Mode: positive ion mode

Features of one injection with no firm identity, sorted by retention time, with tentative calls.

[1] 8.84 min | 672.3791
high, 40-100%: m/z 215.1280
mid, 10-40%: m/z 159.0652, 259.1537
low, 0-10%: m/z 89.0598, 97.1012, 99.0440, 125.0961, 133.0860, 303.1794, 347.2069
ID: Formula candidates: C30H58NO15+ 0.70. If right, neutral C30H54O15, [M+NH4]+. If C30H58NO15+: main product ions: 347.2069 C17H31O7+, 303.1794 C15H27O6+, 259.1537 C13H23O5+, 215.1280 C11H19O4+, 159.0652 C7H11O4+, 133.0860 C6H13O3+, 125.0961 C8H13O+, 99.0440 C5H7O2+, 97.1012 C7H13+, 89.0598 C4H9O2+. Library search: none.

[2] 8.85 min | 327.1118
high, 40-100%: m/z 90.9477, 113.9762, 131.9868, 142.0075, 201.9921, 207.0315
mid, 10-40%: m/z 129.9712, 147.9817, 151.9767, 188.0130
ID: Likely iron adduct ion: FeC14H25NO4+.

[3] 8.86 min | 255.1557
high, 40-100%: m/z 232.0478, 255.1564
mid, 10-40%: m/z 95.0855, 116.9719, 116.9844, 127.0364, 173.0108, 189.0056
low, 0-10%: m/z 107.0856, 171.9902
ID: Best ion formula, uncertain: C12H24NaO4+. This ion alone may not settle the call. Some main peaks are unassigned, so the spectrum may be mixed.

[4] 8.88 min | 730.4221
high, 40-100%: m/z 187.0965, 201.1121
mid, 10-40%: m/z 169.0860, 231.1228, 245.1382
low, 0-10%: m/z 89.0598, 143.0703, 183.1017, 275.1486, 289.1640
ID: By mass alone: 89.0598 C4H9O2+. Formula candidates: C33H64NO16+ 0.34. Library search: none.

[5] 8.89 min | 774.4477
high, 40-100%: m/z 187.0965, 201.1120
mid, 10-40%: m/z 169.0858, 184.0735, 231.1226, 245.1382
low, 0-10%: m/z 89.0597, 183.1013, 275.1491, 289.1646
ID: By mass alone: 89.0597 C4H9O2+. No formula scored well. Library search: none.

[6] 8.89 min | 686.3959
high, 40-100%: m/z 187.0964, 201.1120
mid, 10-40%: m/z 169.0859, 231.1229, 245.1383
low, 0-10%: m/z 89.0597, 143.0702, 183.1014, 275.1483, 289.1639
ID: Likely formula C31H56O15 ([M+NH4]+, ion C31H60NO15+). A better scan would help confirm this.
Peak assignments: 289.1639 C14H25O6+; 275.1483 C13H23O6+; 245.1383 C12H21O5+; 231.1229 C11H19O5+; 201.1120 C10H17O4+; 187.0964 C9H15O4+; 183.1014 C10H15O3+; 169.0859 C9H13O3+; 143.0702 C7H11O3+; 89.0597 C4H9O2+

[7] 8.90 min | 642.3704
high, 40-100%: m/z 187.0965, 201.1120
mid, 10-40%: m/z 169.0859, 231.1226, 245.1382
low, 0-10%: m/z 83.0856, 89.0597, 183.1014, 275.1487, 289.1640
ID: Formula candidates: C29H56NO14+ 0.56. If right, neutral C29H52O14, [M+NH4]+. If C29H56NO14+: fragment formulas: 289.1640 C14H25O6+, 275.1487 C13H23O6+, 245.1382 C12H21O5+, 231.1226 C11H19O5+, 201.1120 C10H17O4+, 187.0965 C9H15O4+, 183.1014 C10H15O3+, 169.0859 C9H13O3+, 89.0597 C4H9O2+, 83.0856 C6H11+. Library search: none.

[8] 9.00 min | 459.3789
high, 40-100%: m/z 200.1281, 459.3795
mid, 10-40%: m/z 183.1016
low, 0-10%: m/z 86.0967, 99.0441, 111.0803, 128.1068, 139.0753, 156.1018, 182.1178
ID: Formula candidates: C25H51N2O5+ 0.89. If C25H51N2O5+: fragment formulas: 200.1281 C10H18NO3+, 183.1016 C10H15O3+, 182.1178 C10H16NO2+, 156.1018 C8H14NO2+, 139.0753 C8H11O2+, 99.0441 C5H7O2+. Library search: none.
